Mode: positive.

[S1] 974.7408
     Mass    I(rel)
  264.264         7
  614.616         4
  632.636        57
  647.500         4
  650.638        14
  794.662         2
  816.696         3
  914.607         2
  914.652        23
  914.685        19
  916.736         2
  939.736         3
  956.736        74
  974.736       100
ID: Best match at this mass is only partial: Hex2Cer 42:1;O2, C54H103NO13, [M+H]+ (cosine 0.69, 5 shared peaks). Losses from the precursor: H2O to 956.736, C12H20O10 to 650.638. Retention 8.1 min.

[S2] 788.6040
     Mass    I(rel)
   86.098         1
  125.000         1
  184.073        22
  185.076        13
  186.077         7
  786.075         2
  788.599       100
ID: The ion is C44H85NO8P+. Class: Glycerophospholipids. The selected precursor is its M+2 isotope peak. Estimated probability 0.97. Retention 6.7 min.

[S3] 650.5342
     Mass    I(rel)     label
  277.220         2
  339.290        22 C21H39O3+
  615.496       100 C39H67O5+ loss of H2O + NH3
  633.507        16 C39H69O6+ loss of NH3
  650.533        47 C39H72NO6+ precursor
ID: Ion C39H72NO6+, likely [M+NH4]+ of C39H68O6; structure open. Estimated probability 0.78. Retention 6.9 min.

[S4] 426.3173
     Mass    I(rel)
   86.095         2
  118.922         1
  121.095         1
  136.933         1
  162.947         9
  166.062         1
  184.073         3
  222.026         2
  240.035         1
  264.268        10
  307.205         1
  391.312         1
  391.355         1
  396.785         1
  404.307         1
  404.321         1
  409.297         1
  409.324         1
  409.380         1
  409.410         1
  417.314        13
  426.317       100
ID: Losses from the precursor: C6H10O5 to 264.268. By mass alone: 86.095 C5H12N+. Retention 7.6 min.

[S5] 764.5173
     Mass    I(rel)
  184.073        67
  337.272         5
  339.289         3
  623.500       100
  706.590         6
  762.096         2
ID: The ion is C43H75NO8P+. Retention 6.0 min.

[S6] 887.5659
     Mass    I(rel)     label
  341.305         7 C21H41O3+
  627.532       100 C41H71O4+
  829.568         9
  869.554         4
  887.561        53 C47H84O13P+ precursor
ID: Ion C47H84O13P+, likely [M+H]+ of C47H83O13P; structure open. Class: Glycerophospholipids. Estimated probability 0.90. Retention 6.0 min.

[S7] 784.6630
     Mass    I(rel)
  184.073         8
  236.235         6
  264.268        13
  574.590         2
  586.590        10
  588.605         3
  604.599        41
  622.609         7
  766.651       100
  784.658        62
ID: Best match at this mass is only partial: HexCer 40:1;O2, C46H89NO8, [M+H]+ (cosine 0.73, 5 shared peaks). Losses from the precursor: C6H12O6 to 604.599. Retention 7.9 min.

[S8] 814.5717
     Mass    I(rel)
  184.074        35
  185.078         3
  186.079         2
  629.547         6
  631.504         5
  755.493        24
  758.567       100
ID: Ion formula probably C46H82NNaO7P+. Another ion of the same compound would help confirm this. Retention 6.5 min.

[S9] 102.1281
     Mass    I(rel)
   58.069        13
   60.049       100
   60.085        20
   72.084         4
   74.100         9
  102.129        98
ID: Ion formula probably C6H16N+. Much of the strong signal is not assigned to this ion. Retention 7.4 min.

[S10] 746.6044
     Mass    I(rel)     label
  147.114         3
  161.132         2
  175.148         3
  184.071         5
  184.081         2
  233.227         2
  243.215         5
  257.222         3
  287.281         3
  325.211        10
  343.221         2
  343.231         4
  367.334         3
  369.351       100 C27H45+
  605.534         2
  605.562         4 C43H73O+ loss of C6H7NO3
  605.594         4
  613.488         6
  693.550        27
  711.563         8
  729.579         3
ID: Probably CE 22:6;O2, C49H76O4, as [M+NH4]+. Estimated probability 0.81. Retention 7.9 min.

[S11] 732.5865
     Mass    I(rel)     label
  184.072        19 C5H15NO4P+
  478.334         1
  591.530        12
  732.584       100 C41H83NO7P+ precursor
ID: Ion C41H83NO7P+, likely [M+H]+ of C41H82NO7P; structure open. Class: Glycerophospholipids. Estimated probability 0.87. Retention 7.0 min.

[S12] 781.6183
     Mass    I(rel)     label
  598.550        12
  722.542        23 C40H78NNaO6P+ loss of C3H9N
  781.615       100 C43H87N2NaO6P+ precursor
ID: Ion C43H87N2NaO6P+, likely [M+Na]+ of C43H87N2O6P; structure open. Class: Sphingolipids. Estimated probability 0.90. Retention 7.1 min.

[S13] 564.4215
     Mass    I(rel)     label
  102.983         2
  120.995        22 C3H5O3S+
  167.181         2
  193.016        16 C6H9O5S+
  211.025         6
  289.182        13 C15H29O3S+
  361.203        12
  379.215        17 C18H35O6S+ loss of C12H27N
  546.517         2
  547.335         3
  547.403        74 C30H59O6S+ loss of NH3
  564.427       100 C30H62NO6S+ precursor
ID: Tentatively Propanoic acid, 3,3'-sulfonylbis-, didodecyl ester, CCCCCCCCCCCCOC(=O)CCS(=O)(=O)CCC(=O)OCCCCCCCCCCCC or a related isomer (C30H58O6S, [M+NH4]+). Estimated probability 0.61. Retention 5.8 min.
Structure candidates for C30H58O6S [M+NH4]+, most likely first: Propanoic acid, 3,3'-sulfonylbis-, didodecyl ester, CCCCCCCCCCCCOC(=O)CCS(=O)(=O)CCC(=O)OCCCCCCCCCCCC (0.61); none of these (0.39)

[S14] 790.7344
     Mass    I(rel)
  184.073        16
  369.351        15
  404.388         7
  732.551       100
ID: Ion formula probably C54H96NO2+. Much of the strong signal is not assigned to this ion. Retention 5.9 min.

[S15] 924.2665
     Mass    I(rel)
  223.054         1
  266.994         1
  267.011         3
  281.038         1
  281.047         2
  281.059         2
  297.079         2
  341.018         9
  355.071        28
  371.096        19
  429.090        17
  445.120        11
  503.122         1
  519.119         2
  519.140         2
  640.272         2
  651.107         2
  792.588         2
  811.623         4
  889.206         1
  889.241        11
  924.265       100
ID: Likely siloxane background ion. Estimated probability 0.95. Retention 6.7 min.

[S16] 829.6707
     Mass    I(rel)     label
  184.073        22 C5H15NO4P+
  185.073         1
  465.343         3 C23H50N2O5P+
  605.540         1
  746.596         1
  769.605         1
  771.560         1
  771.624        15 C45H88O7P+ loss of C2H6N2
  811.665         1 C47H92N2O6P+ loss of H2O
  829.676       100 C47H94N2O7P+ precursor
ID: Ion C47H94N2O7P+, likely [M+H]+ of C47H93N2O7P; structure open. Estimated probability 0.73. Retention 6.9 min.

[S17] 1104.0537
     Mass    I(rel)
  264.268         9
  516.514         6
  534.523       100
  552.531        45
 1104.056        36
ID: Ion formula probably C70H139N2O6+. Much of the strong signal is not assigned to this ion. Retention 7.1 min.

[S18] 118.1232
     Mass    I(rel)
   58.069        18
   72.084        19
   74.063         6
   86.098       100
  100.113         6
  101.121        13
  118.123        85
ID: Losses from the precursor: CH4O to 86.098. By mass alone: 100.113 C6H14N+. Retention 7.9 min.

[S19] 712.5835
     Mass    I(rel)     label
   81.069         7   C6H9+
  161.128         4
  257.230         3
  309.216         6
  338.285         4
  339.283         4
  341.305         4 C21H41O3+
  361.297         4
  367.318         8 C23H43O3+
  369.350        77 C27H45+
  397.315        17
  413.326         4 C24H45O5+
  414.324         3
  414.344         3
  439.355        16 C30H47O2+
  439.374         5
  551.488        14
  565.514         9 C36H69O4+ loss of C9H9NO
  605.531        13 C42H69O2+ loss of C3H9NO3
  677.553       100 C45H73O4+ loss of H2O + NH3
  677.607         4
  695.551        16
ID: Ion C45H78NO5+, likely [M+NH4]+ of C45H74O5; structure open. Estimated probability 0.77. Retention 8.1 min.

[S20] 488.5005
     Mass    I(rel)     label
   59.065         1
   88.112         1
   89.062         8
  107.071        27 C4H11O3+
  133.086         4
  215.129         1
  275.259         3 C16H35O3+
  277.218         2
  289.273        13 C17H37O3+ loss of C13H29N
  303.288         4 C18H39O3+ loss of C12H27N
  359.214         2
  428.330         5
  430.345         1
  430.383         6
  453.351         5
  471.272         1
  471.334         6
  471.468        20
  488.502       100 C30H66NO3+ precursor
ID: Ion formula probably C30H66NO3+. Estimated probability 0.63. Retention 8.0 min.
Structure candidates for C30H62O3 [M+NH4]+, most likely first: 1-[2-(2-tridecoxyethoxy)ethoxy]tridecane, CCCCCCCCCCCCCOCCOCCOCCCCCCCCCCCCC (0.18); CCCCCCCCCCCCCCCCCCCCCCCCCCOCCOCCO (in silico) (0.09); 1-[2-(2-dodecoxyethoxy)ethoxy]tetradecane, CCCCCCCCCCCCCCOCCOCCOCCCCCCCCCCCC (0.03); none of these (0.70)

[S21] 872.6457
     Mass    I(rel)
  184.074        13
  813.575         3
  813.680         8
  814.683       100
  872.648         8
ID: Ion formula probably C50H92NNaO7P+. Much of the strong signal is not assigned to this ion. Retention 7.7 min.

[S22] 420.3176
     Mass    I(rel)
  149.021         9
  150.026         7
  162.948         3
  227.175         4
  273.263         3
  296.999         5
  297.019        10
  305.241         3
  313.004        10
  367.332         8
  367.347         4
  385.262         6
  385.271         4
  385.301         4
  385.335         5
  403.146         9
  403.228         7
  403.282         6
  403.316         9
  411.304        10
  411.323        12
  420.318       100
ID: Unknown. Retention 7.9 min.

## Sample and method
Run type: pooled QC
Dataset: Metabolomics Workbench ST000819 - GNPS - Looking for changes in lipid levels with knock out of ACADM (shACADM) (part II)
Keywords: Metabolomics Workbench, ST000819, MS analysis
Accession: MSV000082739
